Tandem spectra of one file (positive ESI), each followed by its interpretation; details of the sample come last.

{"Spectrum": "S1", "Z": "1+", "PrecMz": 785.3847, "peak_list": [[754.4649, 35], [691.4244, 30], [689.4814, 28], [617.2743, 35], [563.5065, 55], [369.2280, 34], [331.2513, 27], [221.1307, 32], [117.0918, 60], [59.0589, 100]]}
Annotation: Low-mass fragments fit 117.0918 C6H13O2+, 59.0589 C2H7N2+. Retention 2.9 min.

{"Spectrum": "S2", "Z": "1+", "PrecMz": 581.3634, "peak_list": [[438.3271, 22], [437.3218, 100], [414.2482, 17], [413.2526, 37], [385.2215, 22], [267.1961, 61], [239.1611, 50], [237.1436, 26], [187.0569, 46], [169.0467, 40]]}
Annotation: Ion C30H54NaO9+, likely [M+Na]+ of C30H54O9; structure open. Likely class: Fatty Acyls. This scan alone may not settle the call. Retention 2.7 min.
Peaks:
- 169.0467 C6H10NaO4+
- 187.0569 C6H12NaO5+
- 237.1436 C12H22NaO3+
- 267.1961 C16H27O3+
Structure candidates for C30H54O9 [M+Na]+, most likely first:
- CCCCCCCC=CC(CC(=O)O)OC(=O)CC(CCCCCCCCC)OC1OC(C)C(O)C(O)C1O (in silico) (12%)
- CCCCCCC=CCCCC(CC(=O)OC(CCCCCCC)CC(=O)O)OC1OC(C)C(O)C(O)C1O (5%)
- none of these (83%)

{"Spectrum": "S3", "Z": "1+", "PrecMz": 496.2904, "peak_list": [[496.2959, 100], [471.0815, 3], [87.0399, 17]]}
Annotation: Best ion formula, uncertain: C28H44NNaO3P+. Another ion of the same compound would help confirm this. Retention 3.0 min.

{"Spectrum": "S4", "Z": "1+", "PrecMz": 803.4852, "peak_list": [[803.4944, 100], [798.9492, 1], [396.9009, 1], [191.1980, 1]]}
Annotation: Best ion formula, uncertain: C43H72NaO12+. Another ion of the same compound would help confirm this. Retention 3.2 min.

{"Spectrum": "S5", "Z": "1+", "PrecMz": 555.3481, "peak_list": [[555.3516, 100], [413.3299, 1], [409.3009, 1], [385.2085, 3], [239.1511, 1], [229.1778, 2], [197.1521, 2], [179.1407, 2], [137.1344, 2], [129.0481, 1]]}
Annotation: The ion is C28H52NaO9+. This scan alone may not settle the call. Retention 2.7 min.

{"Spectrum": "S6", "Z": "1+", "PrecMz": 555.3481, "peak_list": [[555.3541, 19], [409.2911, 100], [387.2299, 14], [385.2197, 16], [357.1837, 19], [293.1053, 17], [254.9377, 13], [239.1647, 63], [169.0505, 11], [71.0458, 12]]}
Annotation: [M+Na]+ of C28H52O9; a weak lead is CCCCCCCCCC(CC(=O)OC(CCCCCCC)CC(=O)O)OC1OC(C)C(O)C(O)C1O or something close to it. Likely class: Fatty Acyls. This scan alone may not settle the call. Retention 2.9 min.
Peaks:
- 169.0505 C8H9O4+
- 239.1647 C14H23O3+
- 357.1837 C16H30NaO7+
- 409.2911 C22H42NaO5+
- 555.3541 C28H52NaO9+ precursor
Structure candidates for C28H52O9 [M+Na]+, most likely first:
- CCCCCCCCCC(CC(=O)OC(CCCCCCC)CC(=O)O)OC1OC(C)C(O)C(O)C1O (31%)
- CCCCCCCCCC(CC(=O)O)OC(=O)CC(CCCCCCC)OC1OC(C)C(O)C(O)C1O (8%)
- none of these (61%)

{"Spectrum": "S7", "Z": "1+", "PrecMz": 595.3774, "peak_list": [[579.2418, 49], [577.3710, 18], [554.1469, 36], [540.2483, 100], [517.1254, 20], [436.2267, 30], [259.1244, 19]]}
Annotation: Best ion formula, uncertain: C31H56NaO9+. Another ion of the same compound would help confirm this. Retention 2.5 min.

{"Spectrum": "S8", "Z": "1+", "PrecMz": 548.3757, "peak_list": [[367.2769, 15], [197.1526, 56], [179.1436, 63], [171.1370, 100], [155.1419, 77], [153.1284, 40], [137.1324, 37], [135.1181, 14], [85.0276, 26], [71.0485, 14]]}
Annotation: Ion C28H54NO9+, likely [M+NH4]+ of C28H50O9; structure open. Likely class: Fatty Acyls. This scan alone may not settle the call. Retention 2.6 min.
Peaks:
- 71.0485 C4H7O+
- 85.0276 C4H5O2+
- 137.1324 C10H17+
- 153.1284 C10H17O+
- 155.1419 C10H19O+
- 171.1370 C10H19O2+
- 179.1436 C12H19O+
- 197.1526 C12H21O2+

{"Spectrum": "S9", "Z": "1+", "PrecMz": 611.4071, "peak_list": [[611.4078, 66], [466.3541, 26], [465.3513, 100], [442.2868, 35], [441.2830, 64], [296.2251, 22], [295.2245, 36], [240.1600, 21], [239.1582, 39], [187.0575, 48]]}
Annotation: Mass differences fit C6H10O4 to 465.3513. Retention 2.9 min.

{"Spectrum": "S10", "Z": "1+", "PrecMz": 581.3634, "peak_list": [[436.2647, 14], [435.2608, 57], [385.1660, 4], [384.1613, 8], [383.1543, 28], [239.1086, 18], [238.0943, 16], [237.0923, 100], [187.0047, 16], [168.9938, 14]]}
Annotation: Ion C30H54NaO9+, likely [M+Na]+ of C30H54O9; structure open. Likely class: Fatty Acyls. This scan alone may not settle the call. Retention 2.7 min.
Peaks:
- 237.0923 C16H13O2+
- 435.2608 C21H39O9+
Structure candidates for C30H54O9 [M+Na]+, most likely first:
- CCCCCCCC=CC(CC(=O)O)OC(=O)CC(CCCCCCCCC)OC1OC(C)C(O)C(O)C1O (in silico) (12%)
- CCCCCCC=CCCCC(CC(=O)OC(CCCCCCC)CC(=O)O)OC1OC(C)C(O)C(O)C1O (5%)
- none of these (83%)

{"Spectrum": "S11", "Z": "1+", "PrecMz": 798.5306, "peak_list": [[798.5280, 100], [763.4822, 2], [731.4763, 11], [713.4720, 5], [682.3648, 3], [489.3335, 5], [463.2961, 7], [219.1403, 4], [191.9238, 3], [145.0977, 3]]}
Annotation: Best ion formula, uncertain: C43H76NO12+. This scan alone may not settle the call. Retention 3.3 min.

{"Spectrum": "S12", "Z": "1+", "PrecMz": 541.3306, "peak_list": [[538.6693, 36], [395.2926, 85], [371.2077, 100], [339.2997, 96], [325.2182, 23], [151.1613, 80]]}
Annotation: Formula candidates: C27H50NaO9+ 0.11. Retention 2.5 min.

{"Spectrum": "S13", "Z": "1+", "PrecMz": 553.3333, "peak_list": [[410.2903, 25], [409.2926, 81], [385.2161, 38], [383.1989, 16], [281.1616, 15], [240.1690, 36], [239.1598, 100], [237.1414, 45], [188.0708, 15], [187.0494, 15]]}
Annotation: Ion C28H50NaO9+, likely [M+Na]+ of C28H50O9; structure open. Likely class: Fatty Acyls. This scan alone may not settle the call. Retention 2.7 min.
Peaks:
- 239.1598 C12H24NaO3+
- 383.1989 C18H32NaO7+
- 385.2161 C18H34NaO7+
Structure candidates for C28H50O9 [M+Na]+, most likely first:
- CCCCCCC=CCC(CC(=O)OC(CCCCCCC)CC(=O)O)OC1OC(C)C(O)C(O)C1O (30%)
- CCCCC=CCC(CC(=O)OC(CCCCCCCCC)CC(=O)O)OC1OC(C)C(O)C(O)C1O (5%)
- none of these (65%)

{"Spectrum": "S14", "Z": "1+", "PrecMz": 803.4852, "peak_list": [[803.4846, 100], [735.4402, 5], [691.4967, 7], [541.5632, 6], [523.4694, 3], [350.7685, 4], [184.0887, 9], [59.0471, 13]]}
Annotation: Best ion formula, uncertain: C43H72NaO12+. Another ion of the same compound would help confirm this. Retention 3.3 min.

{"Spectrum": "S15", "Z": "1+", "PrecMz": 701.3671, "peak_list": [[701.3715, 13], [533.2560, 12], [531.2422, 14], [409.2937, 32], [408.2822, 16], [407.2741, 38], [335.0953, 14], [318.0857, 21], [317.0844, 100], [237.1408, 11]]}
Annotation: Formula candidates: C41H48F3N4O3+ 0.47. Retention 2.9 min.

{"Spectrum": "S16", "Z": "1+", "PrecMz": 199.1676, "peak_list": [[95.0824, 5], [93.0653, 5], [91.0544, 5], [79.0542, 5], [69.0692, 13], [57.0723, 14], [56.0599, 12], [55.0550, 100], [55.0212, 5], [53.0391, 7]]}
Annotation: Ion C12H23O2+, likely [M+H]+ of C12H22O2; structure open. Retention 2.6 min.
Peaks:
- 53.0391 C4H5+
- 55.0550 C4H7+
- 69.0692 C5H9+
- 79.0542 C6H7+
- 91.0544 C7H7+
Structure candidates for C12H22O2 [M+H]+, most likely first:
- Citronellyl acetate, CC(=O)OCCC(C)CCC=C(C)C (17%)
- 7Z-Decenyl acetate, CCC=CCCCCCCOC(C)=O (8%)
- none of these (75%)

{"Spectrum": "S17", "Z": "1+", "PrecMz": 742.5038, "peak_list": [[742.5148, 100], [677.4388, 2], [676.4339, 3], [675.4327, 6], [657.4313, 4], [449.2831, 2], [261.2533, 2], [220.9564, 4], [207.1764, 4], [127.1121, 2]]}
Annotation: Best ion formula, uncertain: C40H72NO11+. This scan alone may not settle the call. Retention 3.2 min.

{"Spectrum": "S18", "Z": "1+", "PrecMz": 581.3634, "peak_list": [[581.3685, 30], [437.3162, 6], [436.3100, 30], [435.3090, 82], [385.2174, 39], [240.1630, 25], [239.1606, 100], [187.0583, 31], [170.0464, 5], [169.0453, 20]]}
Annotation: Ion C30H54NaO9+, likely [M+Na]+ of C30H54O9; structure open. Likely class: Fatty Acyls. This scan alone may not settle the call. Retention 2.7 min.
Peaks:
- 169.0453 C6H10NaO4+
- 239.1606 C12H24NaO3+
- 581.3685 C30H54NaO9+ precursor
Structure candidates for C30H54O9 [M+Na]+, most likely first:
- CCCCCCCC=CC(CC(=O)O)OC(=O)CC(CCCCCCCCC)OC1OC(C)C(O)C(O)C1O (in silico) (12%)
- CCCCCCC=CCCCC(CC(=O)OC(CCCCCCC)CC(=O)O)OC1OC(C)C(O)C(O)C1O (5%)
- none of these (83%)

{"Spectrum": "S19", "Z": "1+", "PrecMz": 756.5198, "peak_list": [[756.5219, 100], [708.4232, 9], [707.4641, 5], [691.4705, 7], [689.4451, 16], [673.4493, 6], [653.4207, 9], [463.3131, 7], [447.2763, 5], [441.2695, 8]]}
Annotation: Best ion formula, uncertain: C41H75NO9P+. This scan alone may not settle the call. Retention 3.1 min.
Peaks:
- 447.2763 C26H39O6+
- 653.4207 C36H62O8P+
- 689.4451 C40H66O7P+
- 707.4641 C40H68O8P+
- 756.5219 C41H75NO9P+ precursor

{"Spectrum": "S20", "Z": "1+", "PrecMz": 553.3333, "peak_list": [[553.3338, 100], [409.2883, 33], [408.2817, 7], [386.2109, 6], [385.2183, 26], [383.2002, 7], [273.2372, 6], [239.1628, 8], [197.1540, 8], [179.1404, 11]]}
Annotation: Ion C28H50NaO9+, likely [M+Na]+ of C28H50O9; structure open. Likely class: Fatty Acyls. This scan alone may not settle the call. Retention 2.7 min.
Peaks:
- 179.1404 C10H20NaO+
- 197.1540 C12H21O2+
- 383.2002 C18H32NaO7+
- 409.2883 C22H42NaO5+
- 553.3338 C28H50NaO9+ precursor
Structure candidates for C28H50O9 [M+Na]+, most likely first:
- CCCCCCC=CCC(CC(=O)OC(CCCCCCC)CC(=O)O)OC1OC(C)C(O)C(O)C1O (30%)
- CCCCC=CCC(CC(=O)OC(CCCCCCCCC)CC(=O)O)OC1OC(C)C(O)C(O)C1O (5%)
- none of these (65%)

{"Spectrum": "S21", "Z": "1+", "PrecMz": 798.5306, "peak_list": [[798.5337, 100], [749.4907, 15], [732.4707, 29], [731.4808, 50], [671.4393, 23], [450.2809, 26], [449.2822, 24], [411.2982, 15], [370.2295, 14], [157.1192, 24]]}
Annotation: Best ion formula, uncertain: C43H76NO12+. This scan alone may not settle the call. Retention 3.3 min.
Peaks:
- 671.4393 C36H63O11+
- 732.4707 C41H66NO10+
- 798.5337 C43H76NO12+ precursor

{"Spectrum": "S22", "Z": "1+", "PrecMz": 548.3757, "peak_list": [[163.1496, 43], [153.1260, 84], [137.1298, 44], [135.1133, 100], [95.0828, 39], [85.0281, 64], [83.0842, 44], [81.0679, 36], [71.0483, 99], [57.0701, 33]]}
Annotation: Ion C28H54NO9+, likely [M+NH4]+ of C28H50O9; structure open. Likely class: Fatty Acyls. Retention 2.6 min.
Peaks:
- 57.0701 C4H9+
- 71.0483 C4H7O+
- 83.0842 C6H11+
- 85.0281 C4H5O2+
- 153.1260 C10H17O+

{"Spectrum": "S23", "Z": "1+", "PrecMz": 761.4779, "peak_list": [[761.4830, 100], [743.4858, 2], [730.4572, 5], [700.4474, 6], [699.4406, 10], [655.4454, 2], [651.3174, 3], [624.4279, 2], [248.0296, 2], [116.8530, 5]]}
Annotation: Best ion formula, uncertain: C41H70NaO11+. Another ion of the same compound would help confirm this. Retention 3.1 min.
Peaks:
- 655.4454 C36H63O10+
- 761.4830 C41H70NaO11+ precursor

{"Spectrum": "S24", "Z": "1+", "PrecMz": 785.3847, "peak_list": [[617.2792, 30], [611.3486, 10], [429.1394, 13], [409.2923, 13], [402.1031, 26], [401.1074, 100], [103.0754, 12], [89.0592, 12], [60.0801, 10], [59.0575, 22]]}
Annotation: Low-mass fragments fit 89.0592 C4H9O2+, 60.0801 C3H10N+. Retention 2.9 min.

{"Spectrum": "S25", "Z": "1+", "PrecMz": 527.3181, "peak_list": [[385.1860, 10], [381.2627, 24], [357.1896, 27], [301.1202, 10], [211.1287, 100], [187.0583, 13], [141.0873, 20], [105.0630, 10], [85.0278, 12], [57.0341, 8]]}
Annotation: [M+Na]+ of C26H48O9; a weak lead is Rha-C10-C10, CCCCCCCC(CC(=O)O)OC(=O)CC(CCCCCCC)OC1OC(C)C(O)C(O)C1O or something close to it. Retention 2.5 min.
Peaks:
- 57.0341 C3H5O+
- 85.0278 C4H5O2+
- 141.0873 C6H14NaO2+
- 211.1287 C10H20NaO3+
- 385.1860 C17H30NaO8+
Structure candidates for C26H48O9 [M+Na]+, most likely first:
- Rha-C10-C10, CCCCCCCC(CC(=O)O)OC(=O)CC(CCCCCCC)OC1OC(C)C(O)C(O)C1O (61%)
- none of these (39%)

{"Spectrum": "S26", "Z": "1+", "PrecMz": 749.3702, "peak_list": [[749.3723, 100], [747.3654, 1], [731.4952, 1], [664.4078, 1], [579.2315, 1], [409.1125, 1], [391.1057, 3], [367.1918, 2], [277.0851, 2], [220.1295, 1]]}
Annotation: Unknown. Retention 2.9 min.

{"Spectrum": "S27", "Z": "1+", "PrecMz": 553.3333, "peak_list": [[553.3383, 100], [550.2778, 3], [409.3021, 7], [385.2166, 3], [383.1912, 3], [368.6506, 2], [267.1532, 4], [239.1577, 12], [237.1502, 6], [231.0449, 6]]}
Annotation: The ion is C28H50NaO9+. This scan alone may not settle the call. Retention 2.7 min.

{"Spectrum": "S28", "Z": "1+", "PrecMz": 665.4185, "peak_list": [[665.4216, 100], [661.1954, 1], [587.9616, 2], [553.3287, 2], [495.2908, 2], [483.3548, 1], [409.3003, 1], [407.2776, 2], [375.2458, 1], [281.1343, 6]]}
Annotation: Tentatively Ferensimycin B, CCC(C(=O)C(C)C(O)C(C)C1OC(O)(C(C)C(=O)O)C(C)CC1C)C1OC(C)(C2(O)OC(CC)(C(O)CC)CC2C)CC1C (C35H62O10, [M+Na]+). Retention 2.9 min.
Peaks:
- 375.2458 C21H36NaO4+
- 553.3287 C28H50NaO9+
- 665.4216 C35H62NaO10+ precursor

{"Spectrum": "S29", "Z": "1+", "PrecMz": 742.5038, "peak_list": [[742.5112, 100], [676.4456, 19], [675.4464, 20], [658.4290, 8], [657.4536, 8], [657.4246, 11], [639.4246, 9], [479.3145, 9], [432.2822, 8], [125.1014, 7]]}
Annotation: Best ion formula, uncertain: C40H72NO11+. This scan alone may not settle the call. Retention 3.2 min.
Peaks:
- 639.4246 C39H59O7+
- 657.4246 C35H61O11+
- 657.4536 C36H65O10+
- 658.4290 C38H60NO8+
- 675.4464 C39H63O9+
- 676.4456 C38H62NO9+
- 742.5112 C40H72NO11+ precursor

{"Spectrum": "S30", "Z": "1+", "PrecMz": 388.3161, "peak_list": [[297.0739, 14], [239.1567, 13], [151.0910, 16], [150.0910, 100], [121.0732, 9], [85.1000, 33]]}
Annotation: Formula candidates: C25H42NO2+ 0.17. Low-mass fragments fit 85.1000 C6H13+. Retention 3.1 min.

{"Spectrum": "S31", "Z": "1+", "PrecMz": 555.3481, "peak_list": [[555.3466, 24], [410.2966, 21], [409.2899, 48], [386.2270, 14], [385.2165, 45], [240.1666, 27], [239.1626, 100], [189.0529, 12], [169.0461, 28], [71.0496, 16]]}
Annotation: [M+Na]+ of C28H52O9; a weak lead is CCCCCCCCCC(CC(=O)OC(CCCCCCC)CC(=O)O)OC1OC(C)C(O)C(O)C1O or something close to it. Likely class: Fatty Acyls. This scan alone may not settle the call. Retention 2.7 min.
Peaks:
- 71.0496 C4H7O+
- 169.0461 C6H10NaO4+
- 385.2165 C18H34NaO7+
- 409.2899 C22H42NaO5+
- 555.3466 C28H52NaO9+ precursor
Structure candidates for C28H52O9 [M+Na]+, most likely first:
- CCCCCCCCCC(CC(=O)OC(CCCCCCC)CC(=O)O)OC1OC(C)C(O)C(O)C1O (31%)
- CCCCCCCCCC(CC(=O)O)OC(=O)CC(CCCCCCC)OC1OC(C)C(O)C(O)C1O (8%)
- none of these (61%)

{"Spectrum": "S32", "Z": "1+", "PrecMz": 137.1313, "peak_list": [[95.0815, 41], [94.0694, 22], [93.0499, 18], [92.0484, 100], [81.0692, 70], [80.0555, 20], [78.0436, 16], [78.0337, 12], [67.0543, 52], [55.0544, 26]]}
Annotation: Best ion formula, uncertain: C10H17+. Some main peaks are unassigned, so the spectrum may be mixed. Retention 2.6 min.

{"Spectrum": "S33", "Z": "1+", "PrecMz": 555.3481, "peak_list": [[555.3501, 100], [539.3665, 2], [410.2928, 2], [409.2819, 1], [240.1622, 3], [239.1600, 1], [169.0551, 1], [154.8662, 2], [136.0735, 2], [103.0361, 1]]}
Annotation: The ion is C28H52NaO9+. This scan alone may not settle the call. Retention 2.9 min.

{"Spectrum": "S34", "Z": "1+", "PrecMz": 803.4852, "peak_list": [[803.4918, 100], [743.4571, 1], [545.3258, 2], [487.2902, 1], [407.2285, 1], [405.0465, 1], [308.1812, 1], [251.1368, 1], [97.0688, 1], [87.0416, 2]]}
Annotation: Best ion formula, uncertain: C43H72NaO12+. Another ion of the same compound would help confirm this. Retention 3.2 min.

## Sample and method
Sample origin: Antarctic bacteria
MS platform: Agilent QTOF
Medium: M2
Treatment: sodium nitroprusside (SNP)
Project: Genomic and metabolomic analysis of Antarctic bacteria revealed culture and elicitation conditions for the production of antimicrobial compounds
